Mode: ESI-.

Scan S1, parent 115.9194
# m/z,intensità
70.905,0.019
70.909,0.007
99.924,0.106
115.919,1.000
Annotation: Likely inorganic or metal-containing ion. A better scan would help confirm this. Elutes at 2.0 min. Collision energy 21.5.

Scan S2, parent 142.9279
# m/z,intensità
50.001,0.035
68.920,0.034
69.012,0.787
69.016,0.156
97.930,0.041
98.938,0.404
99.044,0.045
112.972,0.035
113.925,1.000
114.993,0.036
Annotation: Likely inorganic or metal-containing ion. A better scan would help confirm this. Elutes at 2.0 min. Collision energy 21.5.

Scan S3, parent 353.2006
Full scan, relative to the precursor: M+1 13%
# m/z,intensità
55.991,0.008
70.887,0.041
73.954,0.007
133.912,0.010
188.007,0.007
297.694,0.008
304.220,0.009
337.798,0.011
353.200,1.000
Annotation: Best ion formula, uncertain: C16H33O6S-. This ion alone may not settle the call. Elutes at 1.8 min. Collision energy 21.5.

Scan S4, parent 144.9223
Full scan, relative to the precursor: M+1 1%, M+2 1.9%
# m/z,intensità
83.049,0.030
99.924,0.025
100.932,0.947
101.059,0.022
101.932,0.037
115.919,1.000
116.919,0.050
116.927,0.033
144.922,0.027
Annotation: Likely inorganic or metal-containing ion. Elutes at 1.9 min. Collision energy 21.5.

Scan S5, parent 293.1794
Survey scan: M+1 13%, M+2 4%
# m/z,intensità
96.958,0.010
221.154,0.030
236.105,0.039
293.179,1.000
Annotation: [M-H]- of C14H30O4S; probably Myristyl sulfate, CCCCCCCCCCCCCCOS(=O)(=O)O or a near isomer. Elutes at 1.9 min. Collision energy 21.5.

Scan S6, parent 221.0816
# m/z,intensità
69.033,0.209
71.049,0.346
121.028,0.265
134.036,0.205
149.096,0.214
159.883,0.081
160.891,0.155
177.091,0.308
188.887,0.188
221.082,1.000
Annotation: Tentatively Monobutyl phthalate, CCCCOC(=O)c1ccccc1C(=O)O (C12H14O4, [M-H]-). The spectrum may be mixed. Elutes at 2.0 min. Collision energy 21.5.

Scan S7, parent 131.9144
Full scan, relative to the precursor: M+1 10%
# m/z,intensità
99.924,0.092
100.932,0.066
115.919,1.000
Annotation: Likely inorganic or metal-containing ion. A better scan would help confirm this. Elutes at 1.9 min. Collision energy 21.5.

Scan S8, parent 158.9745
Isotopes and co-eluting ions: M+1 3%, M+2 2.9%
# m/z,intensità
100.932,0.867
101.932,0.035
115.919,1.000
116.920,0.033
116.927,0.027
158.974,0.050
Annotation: Likely inorganic or metal-containing ion. Elutes at 1.9 min. Collision energy 21.5.

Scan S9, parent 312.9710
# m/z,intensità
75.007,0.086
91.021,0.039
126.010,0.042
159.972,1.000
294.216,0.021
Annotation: [M-H]- of C13H9Cl3N2O, probably Triclocarban, O=C(Nc1ccc(Cl)cc1)Nc1ccc(Cl)c(Cl)c1. Likely class: Benzene and substituted derivatives. The spectrum may be mixed. Elutes at 2.0 min. Collision energy 21.5.
Peak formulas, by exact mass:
159.972 = C6H4Cl2N- (*Nc1ccc(Cl)c(Cl)c1)
Ranked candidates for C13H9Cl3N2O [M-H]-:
Triclocarban, O=C(Nc1ccc(Cl)cc1)Nc1ccc(Cl)c(Cl)c1 87%
none of these 13%

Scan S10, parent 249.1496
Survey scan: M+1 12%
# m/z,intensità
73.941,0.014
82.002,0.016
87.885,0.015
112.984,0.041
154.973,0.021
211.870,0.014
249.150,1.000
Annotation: Best ion formula, uncertain: C15H21O3-. A better scan would help confirm this. Elutes at 1.8 min. Collision energy 21.5.

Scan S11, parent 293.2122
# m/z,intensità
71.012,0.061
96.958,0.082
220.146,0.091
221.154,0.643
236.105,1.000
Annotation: Best ion formula, uncertain: C18H29O3-. This ion alone may not settle the call. The spectrum may be mixed. Elutes at 1.8 min. Collision energy 21.5.

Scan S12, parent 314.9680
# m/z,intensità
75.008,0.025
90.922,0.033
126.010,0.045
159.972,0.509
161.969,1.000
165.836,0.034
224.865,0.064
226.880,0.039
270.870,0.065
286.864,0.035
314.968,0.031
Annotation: The ion is C13H8Cl3N2O-. What was isolated is the M+2 isotope of that ion. The spectrum may be mixed. Elutes at 2.0 min. Collision energy 21.5.

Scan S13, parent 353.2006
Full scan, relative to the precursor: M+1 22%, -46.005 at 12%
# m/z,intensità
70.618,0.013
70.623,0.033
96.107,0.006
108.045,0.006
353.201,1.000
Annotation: Best ion formula, uncertain: C16H33O6S-. This ion alone may not settle the call. Elutes at 2.0 min. Collision energy 21.5.

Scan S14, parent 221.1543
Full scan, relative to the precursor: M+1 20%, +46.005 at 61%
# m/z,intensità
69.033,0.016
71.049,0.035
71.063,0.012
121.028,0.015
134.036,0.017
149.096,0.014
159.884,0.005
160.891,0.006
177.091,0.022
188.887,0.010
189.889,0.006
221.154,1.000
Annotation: The ion is C14H21O2-. May be an in-source fragment. Elutes at 2.0 min. Collision energy 21.5.

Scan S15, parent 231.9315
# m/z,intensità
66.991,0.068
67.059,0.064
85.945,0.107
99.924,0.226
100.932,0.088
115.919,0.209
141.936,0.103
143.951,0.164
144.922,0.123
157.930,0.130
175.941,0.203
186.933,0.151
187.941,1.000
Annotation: Likely inorganic or metal-containing ion. Elutes at 1.9 min. Collision energy 21.5.

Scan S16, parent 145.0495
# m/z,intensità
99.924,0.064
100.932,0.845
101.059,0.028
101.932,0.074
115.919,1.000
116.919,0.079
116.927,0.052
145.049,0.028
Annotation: Likely inorganic or metal-containing ion. The spectrum may be mixed. Elutes at 1.9 min. Collision energy 21.5.

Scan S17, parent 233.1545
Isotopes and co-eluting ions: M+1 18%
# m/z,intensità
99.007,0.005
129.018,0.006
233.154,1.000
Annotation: Best ion formula, uncertain: C15H21O2-. This ion alone may not settle the call. Elutes at 1.9 min. Collision energy 21.5.

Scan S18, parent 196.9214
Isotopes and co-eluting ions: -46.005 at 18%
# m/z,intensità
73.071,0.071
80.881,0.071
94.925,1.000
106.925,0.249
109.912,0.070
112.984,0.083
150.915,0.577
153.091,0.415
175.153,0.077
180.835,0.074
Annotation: Likely inorganic or metal-containing ion. Elutes at 2.0 min. Collision energy 21.5.

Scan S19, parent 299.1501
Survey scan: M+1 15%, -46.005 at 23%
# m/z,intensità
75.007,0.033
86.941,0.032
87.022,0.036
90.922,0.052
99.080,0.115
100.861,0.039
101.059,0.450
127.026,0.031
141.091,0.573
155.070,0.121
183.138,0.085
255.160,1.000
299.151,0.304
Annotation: Best ion formula, uncertain: C15H23O6-. Elutes at 1.8 min. Collision energy 21.5.

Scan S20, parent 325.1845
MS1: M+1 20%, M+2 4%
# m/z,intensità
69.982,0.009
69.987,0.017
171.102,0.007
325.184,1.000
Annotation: The ion is C18H29O3S-. A better scan would help confirm this. Elutes at 1.9 min. Collision energy 21.5.

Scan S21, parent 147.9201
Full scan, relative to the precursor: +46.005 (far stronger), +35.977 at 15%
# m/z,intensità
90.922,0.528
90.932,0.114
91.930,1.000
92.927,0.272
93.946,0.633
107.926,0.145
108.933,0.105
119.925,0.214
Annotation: Likely inorganic or metal-containing ion. Elutes at 1.9 min. Collision energy 21.5.

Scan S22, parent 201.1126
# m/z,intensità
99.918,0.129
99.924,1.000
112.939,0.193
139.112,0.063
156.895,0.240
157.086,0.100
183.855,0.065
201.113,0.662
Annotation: Best ion formula, uncertain: C10H17O4-. A better scan would help confirm this. The spectrum may be mixed. Elutes at 2.1 min. Collision energy 21.5.

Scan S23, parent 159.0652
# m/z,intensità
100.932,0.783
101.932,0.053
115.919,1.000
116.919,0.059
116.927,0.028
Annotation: Likely inorganic or metal-containing ion. The spectrum may be mixed. Elutes at 1.9 min. Collision energy 21.5.

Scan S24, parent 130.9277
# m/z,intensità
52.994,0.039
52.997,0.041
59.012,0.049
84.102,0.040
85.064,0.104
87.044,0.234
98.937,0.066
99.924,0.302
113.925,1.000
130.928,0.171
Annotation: Likely inorganic or metal-containing ion. The spectrum may be mixed. Elutes at 2.0 min. Collision energy 21.5.

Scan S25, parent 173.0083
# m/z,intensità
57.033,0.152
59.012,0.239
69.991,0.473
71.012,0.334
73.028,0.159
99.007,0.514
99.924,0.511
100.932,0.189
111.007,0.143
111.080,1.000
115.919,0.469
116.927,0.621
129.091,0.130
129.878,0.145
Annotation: Best ion formula, uncertain: C6H5O6-. The spectrum may be mixed. Elutes at 2.0 min. Collision energy 21.5.

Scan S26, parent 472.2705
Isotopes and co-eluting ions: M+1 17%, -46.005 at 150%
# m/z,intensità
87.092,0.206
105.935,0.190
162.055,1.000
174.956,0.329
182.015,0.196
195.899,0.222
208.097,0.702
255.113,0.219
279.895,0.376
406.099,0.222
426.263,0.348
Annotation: Best ion formula, uncertain: C27H38NO6-. Elutes at 1.9 min. Collision energy 21.5.

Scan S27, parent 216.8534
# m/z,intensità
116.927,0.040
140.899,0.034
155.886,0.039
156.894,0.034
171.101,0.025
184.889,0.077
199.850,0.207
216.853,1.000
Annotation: Likely inorganic or metal-containing ion. Elutes at 1.9 min. Collision energy 21.5.

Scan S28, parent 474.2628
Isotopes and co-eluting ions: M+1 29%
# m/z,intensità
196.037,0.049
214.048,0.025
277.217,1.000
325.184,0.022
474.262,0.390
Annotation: Likely the lipid LPE 18:3 (C23H42NO7P, [M-H]-). Elutes at 1.8 min. Collision energy 21.5.
Peak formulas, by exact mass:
196.037 = C5H11NO5P-
277.217 = C18H29O2-
474.262 = C23H41NO7P- precursor

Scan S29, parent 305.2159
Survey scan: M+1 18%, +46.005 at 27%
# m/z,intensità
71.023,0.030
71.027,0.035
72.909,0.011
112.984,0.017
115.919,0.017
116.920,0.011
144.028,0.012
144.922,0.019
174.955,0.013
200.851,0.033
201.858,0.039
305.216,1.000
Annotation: The ion is C16H33O3S-. A better scan would help confirm this. Elutes at 1.9 min. Collision energy 21.5.

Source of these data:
Organism or sample type: Solanum lycopersicum
Acquired on: Thermo Q Exactive Plus Orbitrap
Strain: Moneymaker
Material: roots
Method: C30 reversed phase, negative mode
Extract: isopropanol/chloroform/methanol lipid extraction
Treatment: hypoxia (48 h waterlogging)
Run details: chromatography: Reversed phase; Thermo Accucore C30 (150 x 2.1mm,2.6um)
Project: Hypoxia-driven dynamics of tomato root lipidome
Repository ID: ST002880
